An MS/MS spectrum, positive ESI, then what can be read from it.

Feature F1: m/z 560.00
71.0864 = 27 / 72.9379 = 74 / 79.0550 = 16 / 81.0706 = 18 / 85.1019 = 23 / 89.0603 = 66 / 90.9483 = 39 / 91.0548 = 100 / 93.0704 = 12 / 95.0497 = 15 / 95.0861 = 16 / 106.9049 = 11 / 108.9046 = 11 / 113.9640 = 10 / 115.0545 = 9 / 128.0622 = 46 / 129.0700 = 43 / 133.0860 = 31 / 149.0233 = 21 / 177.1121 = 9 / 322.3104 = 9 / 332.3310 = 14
By mass alone: 129.0700 C10H9+, 115.0545 C9H7+, 95.0861 C7H11+, 95.0497 C6H7O+, 93.0704 C7H9+, 91.0548 C7H7+, 89.0603 C4H9O2+, 85.1019 C6H13+, 81.0706 C6H9+, 79.0550 C6H7+, 71.0864 C5H11+. Commonly read as 91.0548 (benzyl or tropylium), 89.0603 (polyethylene glycol unit), though other structures fit. Formula: undetermined. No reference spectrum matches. Elutes at 2230 s.

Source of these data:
Acquired on: Q Exactive
This injection: material: sewage sludge
Study: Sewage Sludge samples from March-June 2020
